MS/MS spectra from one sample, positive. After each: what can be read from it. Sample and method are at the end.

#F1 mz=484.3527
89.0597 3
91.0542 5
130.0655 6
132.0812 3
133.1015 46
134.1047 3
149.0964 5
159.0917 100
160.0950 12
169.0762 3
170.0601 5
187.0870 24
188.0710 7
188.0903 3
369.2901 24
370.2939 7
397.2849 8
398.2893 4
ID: Small ions: 159.0917 C10H11N2+, 133.1015 C10H13+, 130.0655 C9H8N+. Eluted at 6.4 min.

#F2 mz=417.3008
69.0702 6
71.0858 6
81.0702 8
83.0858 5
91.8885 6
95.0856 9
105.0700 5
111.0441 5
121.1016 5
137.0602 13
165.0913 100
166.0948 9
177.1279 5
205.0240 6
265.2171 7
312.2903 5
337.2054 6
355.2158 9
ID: C26H41O4+; most likely C26H40O4 as [M+H]+. No structure assigned. This scan alone may not settle the call. (p = 0.79). Eluted at 6.1 min.
Peaks: 69.0702 C5H9+; 71.0858 C5H11+; 81.0702 C6H9+; 83.0858 C6H11+; 95.0856 C7H11+; 105.0700 C8H9+; 111.0441 C6H7O2+; 121.1016 C9H13+; 137.0602 C8H9O2+; 165.0913 C10H13O2+; 177.1279 C12H17O+; 265.2171 C17H29O2+ (loss of C9H12O2)

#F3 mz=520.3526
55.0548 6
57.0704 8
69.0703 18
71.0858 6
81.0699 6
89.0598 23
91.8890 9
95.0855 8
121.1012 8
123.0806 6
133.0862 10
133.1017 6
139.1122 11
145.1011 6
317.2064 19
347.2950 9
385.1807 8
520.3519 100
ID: C30H47N3NaO3+; most likely C30H47N3O3 as [M+Na]+. No structure assigned. Class: Carboxylic acids and derivatives. This ion alone may not settle the call. (p = 0.74). Eluted at 6.3 min.
Peaks: 55.0548 C4H7+; 57.0704 C4H9+; 69.0703 C5H9+; 71.0858 C5H11+; 81.0699 C6H9+; 95.0855 C7H11+; 121.1012 C9H13+; 123.0806 C8H11O+; 133.1017 C10H13+; 139.1122 C9H15O+; 145.1011 C11H13+; 347.2950 C23H39O2+ (loss of C7H8N3NaO); 520.3519 C30H47N3NaO3+ (precursor)
